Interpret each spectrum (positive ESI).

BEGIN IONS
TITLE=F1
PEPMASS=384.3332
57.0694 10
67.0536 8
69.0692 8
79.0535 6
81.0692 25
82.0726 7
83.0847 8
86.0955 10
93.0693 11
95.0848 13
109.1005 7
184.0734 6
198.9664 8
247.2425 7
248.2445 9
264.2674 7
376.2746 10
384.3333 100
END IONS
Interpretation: Small ions: 109.1005 C8H13+, 95.0848 C7H11+, 93.0693 C7H9+, 86.0955 C5H12N+, 83.0847 C6H11+, 81.0692 C6H9+, 79.0535 C6H7+, 69.0692 C5H9+, 67.0536 C5H7+, 57.0694 C4H9+. Retention 14.4 min.

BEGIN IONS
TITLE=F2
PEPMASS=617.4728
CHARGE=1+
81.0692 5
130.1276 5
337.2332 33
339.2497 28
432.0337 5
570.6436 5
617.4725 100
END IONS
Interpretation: Ion formula probably C36H66NaO6+. (p = 0.60). Retention 14.3 min.
Annotated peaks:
- 617.4725 C36H66NaO6+ precursor
- 339.2497 C20H35O4+
- 337.2332 C18H34NaO4+
- 81.0692 C6H9+

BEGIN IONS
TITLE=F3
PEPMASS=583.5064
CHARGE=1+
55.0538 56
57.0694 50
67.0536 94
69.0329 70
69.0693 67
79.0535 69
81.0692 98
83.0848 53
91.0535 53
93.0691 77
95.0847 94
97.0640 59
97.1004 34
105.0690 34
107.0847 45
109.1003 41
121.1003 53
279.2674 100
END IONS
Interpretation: Ion formula C39H67O3+; adduct and structure open. This ion alone may not settle the call. (p = 0.95). Retention 14.5 min.
Annotated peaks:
- 121.1003 C9H13+
- 109.1003 C8H13+
- 107.0847 C8H11+
- 105.0690 C8H9+
- 97.1004 C7H13+
- 97.0640 C6H9O+
- 95.0847 C7H11+
- 93.0691 C7H9+
- 91.0535 C7H7+
- 83.0848 C6H11+
- 81.0692 C6H9+
- 79.0535 C6H7+
- 69.0693 C5H9+
- 69.0329 C4H5O+
- 67.0536 C5H7+
- 57.0694 C4H9+
- 55.0538 C4H7+

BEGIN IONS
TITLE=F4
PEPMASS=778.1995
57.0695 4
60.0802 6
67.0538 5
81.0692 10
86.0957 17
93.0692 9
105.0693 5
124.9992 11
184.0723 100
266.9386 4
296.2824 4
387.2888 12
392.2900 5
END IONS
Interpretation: Small ions: 93.0692 C7H9+, 86.0957 C5H12N+, 81.0692 C6H9+, 60.0802 C3H10N+. Retention 14.3 min.

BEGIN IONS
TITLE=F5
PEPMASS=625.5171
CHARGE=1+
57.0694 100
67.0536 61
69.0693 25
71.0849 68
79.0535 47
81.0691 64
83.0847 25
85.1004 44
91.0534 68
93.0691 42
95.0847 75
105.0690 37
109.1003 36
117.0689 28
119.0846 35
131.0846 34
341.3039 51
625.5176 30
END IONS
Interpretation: Likely formula C41H70O5 ([M+H-H2O]+, ion C41H69O4+). Class: Glycerolipids. (p = 0.88). Retention 14.4 min.
Annotated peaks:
- 625.5176 C41H69O4+ precursor
- 131.0846 C10H11+
- 119.0846 C9H11+
- 117.0689 C9H9+
- 109.1003 C8H13+
- 105.0690 C8H9+
- 95.0847 C7H11+
- 93.0691 C7H9+
- 91.0534 C7H7+
- 85.1004 C6H13+
- 83.0847 C6H11+
- 81.0691 C6H9+
- 79.0535 C6H7+
- 71.0849 C5H11+
- 69.0693 C5H9+
- 67.0536 C5H7+
- 57.0694 C4H9+

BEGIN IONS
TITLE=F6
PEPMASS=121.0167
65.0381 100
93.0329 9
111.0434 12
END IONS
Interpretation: Likely inorganic or metal-containing ion. This scan alone may not settle the call. (p = 0.78). Retention 14.5 min.

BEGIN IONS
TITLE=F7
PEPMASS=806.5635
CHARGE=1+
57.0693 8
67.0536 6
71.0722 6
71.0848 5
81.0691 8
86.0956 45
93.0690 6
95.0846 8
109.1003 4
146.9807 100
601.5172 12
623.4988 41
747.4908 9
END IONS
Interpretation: Likely formula C44H82NO8P ([M+Na]+, ion C44H82NNaO8P+). Class: Glycerophospholipids. (p = 0.82). Retention 14.3 min.
Annotated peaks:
- 747.4908 C41H73NaO8P+
- 146.9807 C2H5NaO4P+
- 109.1003 C8H13+
- 95.0846 C7H11+
- 93.0690 C7H9+
- 86.0956 C5H12N+
- 81.0691 C6H9+
- 71.0848 C5H11+
- 67.0536 C5H7+
- 57.0693 C4H9+

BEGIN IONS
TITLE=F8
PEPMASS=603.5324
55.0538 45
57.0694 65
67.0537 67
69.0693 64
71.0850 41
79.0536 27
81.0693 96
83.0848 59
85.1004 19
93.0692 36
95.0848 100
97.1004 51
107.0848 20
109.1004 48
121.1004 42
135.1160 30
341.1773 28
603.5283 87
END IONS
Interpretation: Small ions: 135.1160 C10H15+, 121.1004 C9H13+, 109.1004 C8H13+, 107.0848 C8H11+, 97.1004 C7H13+, 95.0848 C7H11+, 93.0692 C7H9+, 85.1004 C6H13+, 83.0848 C6H11+, 81.0693 C6H9+, 79.0536 C6H7+, 71.0850 C5H11+, 69.0693 C5H9+, 67.0537 C5H7+, 57.0694 C4H9+, 55.0538 C4H7+. Retention 14.3 min.

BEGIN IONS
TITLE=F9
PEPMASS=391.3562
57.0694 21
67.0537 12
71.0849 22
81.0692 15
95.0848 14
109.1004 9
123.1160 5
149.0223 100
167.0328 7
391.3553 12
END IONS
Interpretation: Ion formula C26H47O2+; adduct and structure open. Some main peaks are unassigned, so the spectrum may be mixed. Retention 14.4 min.

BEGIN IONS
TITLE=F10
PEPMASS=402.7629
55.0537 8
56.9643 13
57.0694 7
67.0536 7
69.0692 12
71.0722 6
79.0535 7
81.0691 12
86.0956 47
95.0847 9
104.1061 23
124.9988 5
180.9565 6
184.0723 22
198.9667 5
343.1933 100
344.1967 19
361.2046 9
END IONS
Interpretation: Small ions: 104.1061 C5H14NO+, 95.0847 C7H11+, 86.0956 C5H12N+, 81.0691 C6H9+, 79.0535 C6H7+, 69.0692 C5H9+, 67.0536 C5H7+, 57.0694 C4H9+, 55.0537 C4H7+. Possible markers: 104.1061 (choline). Retention 14.4 min.

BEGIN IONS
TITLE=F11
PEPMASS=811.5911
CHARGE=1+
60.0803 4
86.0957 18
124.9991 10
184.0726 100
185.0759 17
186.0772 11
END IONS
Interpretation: Ion formula probably C43H85N2NaO8P+. This ion alone may not settle the call. (p = 0.71). Retention 14.3 min.
Annotated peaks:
- 86.0957 C5H12N+
- 60.0803 C3H10N+

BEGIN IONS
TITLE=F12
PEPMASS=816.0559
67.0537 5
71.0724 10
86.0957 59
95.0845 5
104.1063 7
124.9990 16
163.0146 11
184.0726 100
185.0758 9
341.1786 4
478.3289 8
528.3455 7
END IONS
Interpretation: Small ions: 104.1063 C5H14NO+, 86.0957 C5H12N+. Retention 14.3 min.

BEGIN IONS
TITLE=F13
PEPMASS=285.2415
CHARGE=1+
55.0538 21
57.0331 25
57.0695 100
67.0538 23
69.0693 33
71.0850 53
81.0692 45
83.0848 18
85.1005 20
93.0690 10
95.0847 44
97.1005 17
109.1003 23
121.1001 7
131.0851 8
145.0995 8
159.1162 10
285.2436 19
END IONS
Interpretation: Likely formula C17H34O4 ([M+H-H2O]+, ion C17H33O3+). Class: Glycerolipids. (p = 0.84). Retention 14.4 min.
Annotated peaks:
- 285.2436 C17H33O3+ precursor
- 145.0995 C11H13+
- 131.0851 C10H11+
- 121.1001 C9H13+
- 109.1003 C8H13+
- 97.1005 C7H13+
- 95.0847 C7H11+
- 93.0690 C7H9+
- 85.1005 C6H13+
- 83.0848 C6H11+
- 81.0692 C6H9+
- 71.0850 C5H11+
- 69.0693 C5H9+
- 67.0538 C5H7+
- 57.0695 C4H9+
- 57.0331 C3H5O+
- 55.0538 C4H7+

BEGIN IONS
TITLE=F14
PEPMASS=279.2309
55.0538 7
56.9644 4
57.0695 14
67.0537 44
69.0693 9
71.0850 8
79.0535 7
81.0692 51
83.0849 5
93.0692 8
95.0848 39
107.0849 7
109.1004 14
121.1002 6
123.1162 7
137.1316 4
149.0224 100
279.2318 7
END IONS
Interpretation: Ion formula C18H31O2+; adduct and structure open. Class: Fatty Acyls. (p = 1.00). Retention 14.2 min.
Annotated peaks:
- 279.2318 C18H31O2+ precursor
- 137.1316 C10H17+
- 123.1162 C9H15+
- 121.1002 C9H13+
- 109.1004 C8H13+
- 107.0849 C8H11+
- 95.0848 C7H11+
- 93.0692 C7H9+
- 83.0849 C6H11+
- 81.0692 C6H9+
- 79.0535 C6H7+
- 71.0850 C5H11+
- 69.0693 C5H9+
- 67.0537 C5H7+
- 57.0695 C4H9+
- 55.0538 C4H7+

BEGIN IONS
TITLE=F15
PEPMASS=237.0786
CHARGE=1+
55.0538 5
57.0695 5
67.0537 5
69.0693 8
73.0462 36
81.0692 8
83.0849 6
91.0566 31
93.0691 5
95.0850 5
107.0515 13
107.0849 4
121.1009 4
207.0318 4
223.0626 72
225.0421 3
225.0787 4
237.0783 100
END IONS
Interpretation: Likely siloxane background ion. (p = 0.95). Retention 14.4 min.

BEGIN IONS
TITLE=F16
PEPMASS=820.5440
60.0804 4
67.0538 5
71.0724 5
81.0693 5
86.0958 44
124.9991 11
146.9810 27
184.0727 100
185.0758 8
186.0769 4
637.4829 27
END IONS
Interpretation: Ion formula probably C44H80NNaO9P+. This ion alone may not settle the call. (p = 0.67). Retention 14.5 min.
Annotated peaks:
- 146.9810 C2H5NaO4P+
- 86.0958 C5H12N+
- 81.0693 C6H9+
- 67.0538 C5H7+
- 60.0804 C3H10N+

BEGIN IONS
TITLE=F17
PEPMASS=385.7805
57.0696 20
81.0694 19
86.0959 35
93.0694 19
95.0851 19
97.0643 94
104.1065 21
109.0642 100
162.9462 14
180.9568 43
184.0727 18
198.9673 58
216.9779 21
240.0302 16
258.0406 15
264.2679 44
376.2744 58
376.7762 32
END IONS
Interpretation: Small ions: 109.0642 C7H9O+, 104.1065 C5H14NO+, 97.0643 C6H9O+, 95.0851 C7H11+, 93.0694 C7H9+, 86.0959 C5H12N+, 81.0694 C6H9+, 57.0696 C4H9+. Possible markers: 104.1065 (choline). Retention 14.4 min.

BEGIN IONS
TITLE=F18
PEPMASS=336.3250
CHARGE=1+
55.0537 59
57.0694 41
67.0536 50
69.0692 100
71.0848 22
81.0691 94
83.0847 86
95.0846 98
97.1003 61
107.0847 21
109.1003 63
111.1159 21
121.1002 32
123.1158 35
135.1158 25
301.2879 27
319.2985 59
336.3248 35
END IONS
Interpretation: A weak lead: FA 22:2 amide, C22H41NO, [M+H]+. (p = 0.61). Retention 14.4 min.
Annotated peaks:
- 336.3248 C22H42NO+ precursor
- 301.2879 C22H37+
- 135.1158 C10H15+
- 123.1158 C9H15+
- 121.1002 C9H13+
- 111.1159 C8H15+
- 109.1003 C8H13+
- 107.0847 C8H11+
- 97.1003 C7H13+
- 95.0846 C7H11+
- 83.0847 C6H11+
- 81.0691 C6H9+
- 71.0848 C5H11+
- 69.0692 C5H9+
- 67.0536 C5H7+
- 57.0694 C4H9+
- 55.0537 C4H7+

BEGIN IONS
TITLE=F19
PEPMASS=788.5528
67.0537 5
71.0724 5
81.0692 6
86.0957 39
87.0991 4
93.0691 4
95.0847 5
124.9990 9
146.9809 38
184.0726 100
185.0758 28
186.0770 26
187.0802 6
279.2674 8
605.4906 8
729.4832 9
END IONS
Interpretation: Ion formula probably C44H80NNaO7P+. Class: Glycerophospholipids. (p = 0.89). Retention 14.3 min.
Annotated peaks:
- 605.4906 C41H65O3+
- 146.9809 C2H5NaO4P+
- 95.0847 C7H11+
- 93.0691 C7H9+
- 86.0957 C5H12N+
- 81.0692 C6H9+
- 67.0537 C5H7+

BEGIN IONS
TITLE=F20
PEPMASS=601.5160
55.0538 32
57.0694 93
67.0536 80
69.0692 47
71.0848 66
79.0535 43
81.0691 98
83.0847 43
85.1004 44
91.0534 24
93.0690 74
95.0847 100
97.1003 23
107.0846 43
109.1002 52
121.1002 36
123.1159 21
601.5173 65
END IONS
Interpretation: Likely formula C39H70O5 ([M+H-H2O]+, ion C39H69O4+). Class: Glycerolipids. (p = 0.89). Retention 14.3 min.
Annotated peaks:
- 601.5173 C39H69O4+ precursor
- 123.1159 C9H15+
- 121.1002 C9H13+
- 109.1002 C8H13+
- 107.0846 C8H11+
- 97.1003 C7H13+
- 95.0847 C7H11+
- 93.0690 C7H9+
- 91.0534 C7H7+
- 85.1004 C6H13+
- 83.0847 C6H11+
- 81.0691 C6H9+
- 79.0535 C6H7+
- 71.0848 C5H11+
- 69.0692 C5H9+
- 67.0536 C5H7+
- 57.0694 C4H9+
- 55.0538 C4H7+

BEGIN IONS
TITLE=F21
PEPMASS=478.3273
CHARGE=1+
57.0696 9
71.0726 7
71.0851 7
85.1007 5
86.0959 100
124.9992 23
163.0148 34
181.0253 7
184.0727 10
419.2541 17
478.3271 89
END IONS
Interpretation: A weak lead: LPC 16:0, C24H50NO7P, [M+H-H2O]+. (p = 0.56). Retention 14.2 min.
Annotated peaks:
- 478.3271 C24H49NO6P+ precursor
- 419.2541 C21H40O6P+
- 184.0727 C5H15NO4P+
- 181.0253 C5H10O5P+
- 163.0148 C5H8O4P+
- 124.9992 C2H6O4P+
- 86.0959 C5H12N+
- 85.1007 C6H13+
- 71.0851 C5H11+
- 57.0696 C4H9+

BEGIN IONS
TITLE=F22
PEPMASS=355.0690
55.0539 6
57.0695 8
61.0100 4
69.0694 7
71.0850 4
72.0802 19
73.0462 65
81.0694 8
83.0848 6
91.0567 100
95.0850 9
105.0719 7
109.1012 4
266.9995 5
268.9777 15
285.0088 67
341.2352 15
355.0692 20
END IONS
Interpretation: Likely metal adduct ion. (p = 0.97). Retention 14.4 min.

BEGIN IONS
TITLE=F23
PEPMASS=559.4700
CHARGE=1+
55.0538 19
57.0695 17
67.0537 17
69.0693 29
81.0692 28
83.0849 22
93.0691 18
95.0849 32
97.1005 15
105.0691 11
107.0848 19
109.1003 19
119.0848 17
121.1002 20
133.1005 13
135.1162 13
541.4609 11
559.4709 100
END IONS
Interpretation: Small ions: 135.1162 C10H15+, 133.1005 C10H13+, 121.1002 C9H13+, 119.0848 C9H11+, 109.1003 C8H13+, 107.0848 C8H11+, 105.0691 C8H9+, 97.1005 C7H13+, 95.0849 C7H11+, 93.0691 C7H9+, 83.0849 C6H11+, 81.0692 C6H9+, 69.0693 C5H9+, 67.0537 C5H7+, 57.0695 C4H9+, 55.0538 C4H7+. Retention 14.4 min.

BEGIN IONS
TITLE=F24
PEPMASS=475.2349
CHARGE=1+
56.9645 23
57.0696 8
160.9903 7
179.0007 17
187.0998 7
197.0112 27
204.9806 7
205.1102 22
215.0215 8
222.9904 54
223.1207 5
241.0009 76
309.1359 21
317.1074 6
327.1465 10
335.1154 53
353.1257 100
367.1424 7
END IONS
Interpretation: Small ions: 57.0696 C4H9+. Retention 14.5 min.

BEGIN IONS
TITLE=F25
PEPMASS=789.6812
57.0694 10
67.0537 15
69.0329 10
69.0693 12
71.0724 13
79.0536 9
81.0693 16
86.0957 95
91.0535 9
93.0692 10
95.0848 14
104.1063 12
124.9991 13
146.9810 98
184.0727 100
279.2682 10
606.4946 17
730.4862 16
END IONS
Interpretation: A weak lead: SM 40:0;O2, C45H93N2O6P, [M+H]+. (p = 0.51). Retention 14.4 min.
Annotated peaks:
- 184.0727 C5H15NO4P+
- 124.9991 C2H6O4P+
- 104.1063 C5H14NO+
- 95.0848 C7H11+
- 93.0692 C7H9+
- 91.0535 C7H7+
- 86.0957 C5H12N+
- 81.0693 C6H9+
- 79.0536 C6H7+
- 69.0693 C5H9+
- 69.0329 C4H5O+
- 67.0537 C5H7+
- 57.0694 C4H9+

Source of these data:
Source: Homo sapiens
Acquired on: Orbitrap Fusion Lumos
This injection: extract: cold ethanol protein precipitation; material: plasma (NIST RM 8231 suite); group: suite 3 material C; method: C18 HSS T3, positive mode
Title: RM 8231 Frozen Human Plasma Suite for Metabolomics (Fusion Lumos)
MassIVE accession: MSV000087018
